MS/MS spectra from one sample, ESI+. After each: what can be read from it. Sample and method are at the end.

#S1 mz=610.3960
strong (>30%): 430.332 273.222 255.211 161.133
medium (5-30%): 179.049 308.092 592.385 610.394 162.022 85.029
Losses from the precursor: H2O to 592.385, C6H12O6 to 430.332. Fragment formulas: 430.332 C27H44NO3+, 273.222 C19H29O+, 255.211 C19H27+, 161.133 C12H17+. Ion C33H56NO9+, likely [M+H]+ of C33H55NO9; structure open. Class: Steroids and steroid derivatives. RT 4.9 min.
Candidates for C33H55NO9 [M+H]+, with the chance of each: CC1C2C(CC3C4CCC5CC(OC6OC(CO)C(O)C(O)C6O)CCC5(C)C4CCC32C)OC12NCC(CO)CC2O (in silico) 0.05 | CC1C2C(CC3C4CCC5CC(O)CCC5(C)C4CCC32C)OC12NCC(CO)CC2OC1OC(CO)C(O)C(O)C1O (in silico) 0.05 | none of these 0.90

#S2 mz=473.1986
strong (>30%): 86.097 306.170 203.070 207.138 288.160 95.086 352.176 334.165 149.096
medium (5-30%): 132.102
Low-mass fragments fit 149.096 C10H13O+, 95.086 C7H11+, 86.097 C5H12N+. RT 4.9 min.

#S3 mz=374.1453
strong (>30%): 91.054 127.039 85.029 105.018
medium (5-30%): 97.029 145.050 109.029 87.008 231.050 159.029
Fragment formulas: 127.039 C6H7O3+, 91.054 C7H7+, 85.029 C4H5O2+. [M+NH4]+ of C16H20O9; a weak lead is O=C(O)CC(=O)OCC1OC(OCc2ccccc2)C(O)C(O)C1O or something close to it. Class: Organooxygen compounds. RT 4.9 min.
Candidates for C16H20O9 [M+NH4]+, with the chance of each: O=C(O)CC(=O)OCC1OC(OCc2ccccc2)C(O)C(O)C1O 0.56 | none of these 0.44

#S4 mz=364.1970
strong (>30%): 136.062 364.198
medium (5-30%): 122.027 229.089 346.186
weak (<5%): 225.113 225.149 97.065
Main product ions: 225.113 C12H17O4+, 136.062 C5H6N5+. Ion C17H26N5O4+, likely [M+H]+ of C17H25N5O4; structure open. RT 4.9 min.

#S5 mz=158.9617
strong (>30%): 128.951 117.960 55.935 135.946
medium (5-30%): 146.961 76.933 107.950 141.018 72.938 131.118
Likely inorganic or metal-containing ion. RT 4.9 min.

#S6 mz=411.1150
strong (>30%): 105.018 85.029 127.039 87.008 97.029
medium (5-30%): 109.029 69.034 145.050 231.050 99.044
Main product ions: 127.039 C6H7O3+, 105.018 C3H5O4+, 87.008 C3H3O3+, 85.029 C4H5O2+. Best ion formula, uncertain: C15H23O13+. RT 4.9 min.
Candidates for C15H24O14 [M+H-H2O]+, with the chance of each: O=C(O)CC(=O)OCC1OC(OC2C(CO)OC(O)C(O)C2O)C(O)C(O)C1O (in silico) 0.11 | O=C(O)CC(=O)OCC1OC(OCC2OC(O)C(O)C(O)C2O)C(O)C(O)C1O (in silico) 0.06 | none of these 0.83

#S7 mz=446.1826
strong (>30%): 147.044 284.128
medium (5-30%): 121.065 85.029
[M+H]+ of C23H27NO8; a weak lead is O=C(C=Cc1ccc(OC2OC(CO)C(O)C(O)C2O)cc1)NCCc1ccc(O)cc1 or something close to it. Class: Organooxygen compounds. RT 5.0 min.
Candidates for C23H27NO8 [M+H]+, with the chance of each: O=C(C=Cc1ccc(O)cc1)NCCc1ccc(OC2OC(CO)C(O)C(O)C2O)cc1 0.30 | O=C(C=Cc1ccc(OC2OC(CO)C(O)C(O)C2O)cc1)NCCc1ccc(O)cc1 0.30 | none of these 0.40

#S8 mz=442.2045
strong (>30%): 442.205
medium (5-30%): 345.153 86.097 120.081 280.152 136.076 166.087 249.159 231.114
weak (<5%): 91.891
Losses from the precursor: C6H10O5 to 280.152. Ion C19H33NNaO9+, likely [M+Na]+ of C19H33NO9; structure open. A better scan would help confirm this. RT 5.0 min.

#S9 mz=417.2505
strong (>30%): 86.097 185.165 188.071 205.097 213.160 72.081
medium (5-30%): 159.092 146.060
Fragments: 185.165 C10H21N2O+, 86.097 C5H12N+. [M+H]+ of C22H32N4O4; a weak lead is CCC(C)C(N)C(=O)NC(C(=O)NC(Cc1c[nH]c2ccccc12)C(=O)O)C(C)C or something close to it. Class: Polypeptides. RT 5.0 min.
Candidates for C22H32N4O4 [M+H]+, with the chance of each: CCC(C)C(N)C(=O)NC(C(=O)NC(Cc1c[nH]c2ccccc12)C(=O)O)C(C)C 0.15 | CCC(C)C(NC(=O)C(N)C(C)C)C(=O)NC(Cc1c[nH]c2ccccc12)C(=O)O 0.08 | CC(C)CC(N)C(=O)NC(C(=O)NC(Cc1c[nH]c2ccccc12)C(=O)O)C(C)C 0.08 | none of these 0.69

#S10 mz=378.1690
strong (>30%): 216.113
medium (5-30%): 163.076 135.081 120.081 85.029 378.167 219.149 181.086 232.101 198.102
Low-mass fragments fit 135.081 C9H11O+, 120.081 C8H10N+, 85.029 C4H5O2+. Formula candidates: C15H28N3O6S+ 0.13. RT 5.1 min.

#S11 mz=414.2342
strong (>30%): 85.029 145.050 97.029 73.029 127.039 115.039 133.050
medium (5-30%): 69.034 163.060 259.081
Fragment formulas: 145.050 C6H9O4+, 97.029 C5H5O2+, 85.029 C4H5O2+, 73.029 C3H5O2+. [M+NH4]+ of C17H32O10; a weak lead is hexyl 6-O-pentopyranosylhexopyranoside, CCCCCCOC1OC(COC2OCC(O)C(O)C2O)C(O)C(O)C1O or something close to it. Class: Fatty Acyls. RT 5.1 min.
Candidates for C17H32O10 [M+NH4]+, with the chance of each: hexyl 6-O-pentopyranosylhexopyranoside, CCCCCCOC1OC(COC2OCC(O)C(O)C2O)C(O)C(O)C1O 0.42 | 1-Hexanol arabinosylglucoside, CCCCCCOC1OC(COC2OC(CO)C(O)C2O)C(O)C(O)C1O 0.09 | none of these 0.49

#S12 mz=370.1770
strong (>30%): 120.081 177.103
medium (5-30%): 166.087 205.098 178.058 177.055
Peaks explained: 205.098 C11H13N2O2+, 177.103 C10H13N2O+, 177.055 C10H9O3+, 166.087 C9H12NO2+, 120.081 C8H10N+. [M+H]+ of C20H23N3O4; a weak lead is Gly-Phe-Phe, NCC(=O)NC(Cc1ccccc1)C(=O)NC(Cc1ccccc1)C(=O)O or something close to it. Class: Carboxylic acids and derivatives. RT 5.1 min.
Candidates for C20H23N3O4 [M+H]+, with the chance of each: Gly-Phe-Phe, NCC(=O)NC(Cc1ccccc1)C(=O)NC(Cc1ccccc1)C(=O)O 0.63 | Phe-Gly-Phe, NC(Cc1ccccc1)C(=O)NCC(=O)NC(Cc1ccccc1)C(=O)O 0.05 | none of these 0.32

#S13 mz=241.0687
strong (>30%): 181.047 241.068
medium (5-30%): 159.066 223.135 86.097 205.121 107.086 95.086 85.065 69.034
Losses from the precursor: C2H4O2 to 181.047. Peaks explained: 181.047 C7H10NaO4+, 159.066 C7H11O4+. [M+Na]+ of C9H14O6, probably triacetin, CC(=O)OCC(COC(C)=O)OC(C)=O. Class: Glycerolipids. RT 5.1 min.
Candidates for C9H14O6 [M+Na]+, with the chance of each: triacetin, CC(=O)OCC(COC(C)=O)OC(C)=O 0.86 | none of these 0.14

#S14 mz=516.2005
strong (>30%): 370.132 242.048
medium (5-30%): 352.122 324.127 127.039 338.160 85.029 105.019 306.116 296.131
Low-mass fragments fit 127.039 C6H7O3+, 105.019 C3H5O4+, 85.029 C4H5O2+. RT 5.1 min.

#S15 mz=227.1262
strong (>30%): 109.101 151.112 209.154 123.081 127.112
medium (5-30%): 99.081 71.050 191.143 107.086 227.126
Low-mass fragments fit 151.112 C10H15O+, 123.081 C8H11O+, 109.101 C8H13+. RT 5.1 min.

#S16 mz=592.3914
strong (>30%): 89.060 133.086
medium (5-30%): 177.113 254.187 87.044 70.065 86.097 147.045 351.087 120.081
Fragment formulas: 133.086 C6H13O3+, 89.060 C4H9O2+. Ion C26H58NO13+, likely [M+NH4]+ of C26H54O13; structure open. Class: Organooxygen compounds. RT 5.1 min.
Candidates for C26H54O13 [M+NH4]+, with the chance of each: CCOCCOCCOCCOCCOCCOCCOCCOCCOCCOCCOCCOCCO 0.16 | OCCOCCOCCOCCOCCOCCCCOCCOCCOCCOCCOCCOCCO 0.09 | none of these 0.75

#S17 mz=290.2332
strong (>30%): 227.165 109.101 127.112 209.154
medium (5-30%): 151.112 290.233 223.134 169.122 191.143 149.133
Fragment formulas: 227.165 C13H23O3+, 209.154 C13H21O2+, 191.143 C13H19O+, 151.112 C10H15O+, 127.112 C8H15O+, 109.101 C8H13+. Best ion formula, uncertain: C15H32NO4+. RT 5.1 min.

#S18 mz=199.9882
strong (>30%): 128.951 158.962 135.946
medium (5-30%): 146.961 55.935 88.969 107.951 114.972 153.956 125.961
Likely inorganic or metal-containing ion. RT 5.2 min.

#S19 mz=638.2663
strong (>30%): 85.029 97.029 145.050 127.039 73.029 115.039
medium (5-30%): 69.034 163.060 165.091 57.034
Fragments: 97.029 C5H5O2+, 85.029 C4H5O2+. [M+NH4]+ of C27H40O16; a weak lead is C=CCc1ccc(OC2OC(COC3OCC(O)C(O)C3O)C(O)C(O)C2OC2OC(CO)C(O)C(O)C2O)c(OC)c1 or something close to it. RT 5.2 min.
Candidates for C27H40O16 [M+NH4]+, with the chance of each: C=CCc1ccc(OC2OC(COC3OCC(O)C(O)C3O)C(O)C(O)C2OC2OC(CO)C(O)C(O)C2O)c(OC)c1 0.23 | none of these 0.77

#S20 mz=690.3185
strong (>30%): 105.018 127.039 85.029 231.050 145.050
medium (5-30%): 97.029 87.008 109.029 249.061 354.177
Assigned ions: 231.050 C9H11O7+, 127.039 C6H7O3+, 105.018 C3H5O4+, 85.029 C4H5O2+. Ion C28H52NO18+, likely [M+NH4]+ of C28H48O18; structure open. RT 5.2 min.

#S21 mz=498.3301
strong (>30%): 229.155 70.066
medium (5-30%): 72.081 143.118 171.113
Fragment formulas: 229.155 C11H21N2O3+, 171.113 C8H15N2O2+, 143.118 C7H15N2O+, 72.081 C4H10N+, 70.066 C4H8N+. [M+H]+ of C24H43N5O6; a weak lead is CCC(C)C(N)C(=O)NC(C(=O)N1CCCC1C(=O)NC(C(=O)NC(C)C(=O)O)C(C)C)C(C)C or something close to it. RT 5.2 min.

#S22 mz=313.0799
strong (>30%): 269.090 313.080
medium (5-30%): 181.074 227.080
Losses from the precursor: CO2 to 269.090. Peaks explained: 269.090 C13H14N2NaO3+, 227.080 C11H12N2NaO2+, 181.074 C10H10N2Na+. Tentatively Malonyltryptophan, O=C(O)CC(=O)NC(Cc1c[nH]c2ccccc12)C(=O)O (C14H14N2O5, [M+Na]+). Class: Carboxylic acids and derivatives. RT 5.3 min.
Candidates for C14H14N2O5 [M+Na]+, with the chance of each: Malonyltryptophan, O=C(O)CC(=O)NC(Cc1c[nH]c2ccccc12)C(=O)O 0.62 | none of these 0.38

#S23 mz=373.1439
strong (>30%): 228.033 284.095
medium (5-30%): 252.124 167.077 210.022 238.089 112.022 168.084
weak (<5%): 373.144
Formula candidates: C16H25N2O6S+ 0.37. RT 5.3 min.

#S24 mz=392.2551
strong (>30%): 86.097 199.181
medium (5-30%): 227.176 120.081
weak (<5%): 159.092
Assigned ions: 199.181 C11H23N2O+, 86.097 C5H12N+. [M+H]+ of C21H33N3O4; a weak lead is Leu-Leu-Phe, CC(C)CC(N)C(=O)NC(CC(C)C)C(=O)NC(Cc1ccccc1)C(=O)O or something close to it. Class: Polypeptides. RT 5.3 min.
Candidates for C21H33N3O4 [M+H]+, with the chance of each: Leu-Leu-Phe, CC(C)CC(N)C(=O)NC(CC(C)C)C(=O)NC(Cc1ccccc1)C(=O)O 0.21 | Ile-Leu-Phe, CCC(C)C(N)C(=O)NC(CC(C)C)C(=O)NC(Cc1ccccc1)C(=O)O 0.05 | Leu-Ile-Phe, CCC(C)C(NC(=O)C(N)CC(C)C)C(=O)NC(Cc1ccccc1)C(=O)O 0.05 | Ile-Ile-Phe, CCC(C)C(N)C(=O)NC(C(=O)NC(Cc1ccccc1)C(=O)O)C(C)CC 0.04 | none of these 0.65

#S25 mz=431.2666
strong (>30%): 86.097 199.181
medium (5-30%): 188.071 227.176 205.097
Fragment formulas: 199.181 C11H23N2O+, 188.071 C11H10NO2+, 86.097 C5H12N+. Ion C23H35N4O4+, likely [M+H]+ of C23H34N4O4; structure open. Class: Polypeptides. RT 5.4 min.
Candidates for C23H34N4O4 [M+H]+, with the chance of each: CC(C)CC(N)C(=O)NC(CC(C)C)C(=O)NC(Cc1c[nH]c2ccccc12)C(=O)O 0.17 | CCC(C)C(N)C(=O)NC(CC(C)C)C(=O)NC(Cc1c[nH]c2ccccc12)C(=O)O 0.12 | CCC(C)C(NC(=O)C(N)CC(C)C)C(=O)NC(Cc1c[nH]c2ccccc12)C(=O)O 0.10 | CCC(C)C(N)C(=O)NC(C(=O)NC(Cc1c[nH]c2ccccc12)C(=O)O)C(C)CC 0.08 | none of these 0.53

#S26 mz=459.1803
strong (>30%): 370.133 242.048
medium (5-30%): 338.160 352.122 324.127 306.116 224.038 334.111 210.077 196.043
Formula candidates: C20H31N2O8S+ 0.79. The first would be C20H30N2O8S as [M+H]+. If C20H31N2O8S+: fragment formulas: 370.133 C17H24NO6S+, 352.122 C17H22NO5S+, 338.160 C17H24NO6+, 324.127 C16H22NO4S+, 306.116 C16H20NO3S+, 242.048 C10H12NO4S+. RT 5.4 min.

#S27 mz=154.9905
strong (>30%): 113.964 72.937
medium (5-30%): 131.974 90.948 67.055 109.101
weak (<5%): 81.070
Likely inorganic or metal-containing ion. RT 5.4 min.

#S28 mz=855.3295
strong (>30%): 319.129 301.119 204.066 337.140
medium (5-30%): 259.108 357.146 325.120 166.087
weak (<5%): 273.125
Assigned ions: 319.129 C16H19N2O5+, 301.119 C16H17N2O4+, 204.066 C11H10NO3+. Best ion formula, uncertain: C41H51N4O16+. RT 5.4 min.

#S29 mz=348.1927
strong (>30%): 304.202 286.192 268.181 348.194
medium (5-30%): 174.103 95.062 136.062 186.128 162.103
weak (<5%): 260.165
Losses from the precursor: CO2 to 304.202. Formula candidates: C18H26N3O4+ 0.73. The first would be C18H25N3O4 as [M+H]+. If C18H26N3O4+: fragment formulas: 304.202 C17H26N3O2+, 286.192 C17H24N3O+, 268.181 C17H22N3+, 186.128 C13H16N+, 174.103 C10H12N3+, 162.103 C9H12N3+. RT 5.4 min.

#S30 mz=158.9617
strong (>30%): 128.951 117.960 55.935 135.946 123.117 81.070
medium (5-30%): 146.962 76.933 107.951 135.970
Likely inorganic or metal-containing ion. RT 5.5 min.

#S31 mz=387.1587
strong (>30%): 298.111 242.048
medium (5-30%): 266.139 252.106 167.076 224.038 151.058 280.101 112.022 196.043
Formula candidates: C17H27N2O6S+ 0.60. The first would be C17H26N2O6S as [M+H]+. If C17H27N2O6S+: assigned ions: 298.111 C14H20NO4S+, 266.139 C14H20NO4+, 252.106 C13H18NO2S+, 242.048 C10H12NO4S+, 224.038 C10H10NO3S+, 151.058 C9H11S+. RT 5.6 min.

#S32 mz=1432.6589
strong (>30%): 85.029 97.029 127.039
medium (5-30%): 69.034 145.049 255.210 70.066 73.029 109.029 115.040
Low-mass fragments fit 127.039 C6H7O3+, 97.029 C5H5O2+, 85.029 C4H5O2+. RT 5.6 min.

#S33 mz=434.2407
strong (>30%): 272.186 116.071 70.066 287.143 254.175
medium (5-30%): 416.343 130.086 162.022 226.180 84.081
Fragment formulas: 272.186 C14H26NO4+, 254.175 C14H24NO3+, 226.180 C13H24NO2+, 130.086 C6H12NO2+, 116.071 C5H10NO2+, 70.066 C4H8N+. Ion C20H36NO9+, likely [M+H]+ of C20H35NO9; structure open. RT 5.6 min.

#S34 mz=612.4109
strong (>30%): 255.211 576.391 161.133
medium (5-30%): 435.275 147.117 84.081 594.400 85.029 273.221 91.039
Losses from the precursor: H2O to 594.400, 2 H2O to 576.391. Fragments: 576.391 C33H54NO7+, 255.211 C19H27+, 161.133 C12H17+. Ion C33H58NO9+, likely [M+H]+ of C33H57NO9; structure open. Class: Steroids and steroid derivatives. RT 5.7 min.

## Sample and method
Instrument: Q Exactive
Study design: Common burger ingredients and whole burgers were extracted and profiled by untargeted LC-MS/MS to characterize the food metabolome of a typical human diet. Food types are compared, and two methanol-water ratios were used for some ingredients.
Run details: method: reverse phase C18, positive ESI, Q Exactive; extract: methanol-water 1:1; material: Tomato
Dataset: Burger ingredients common human diet
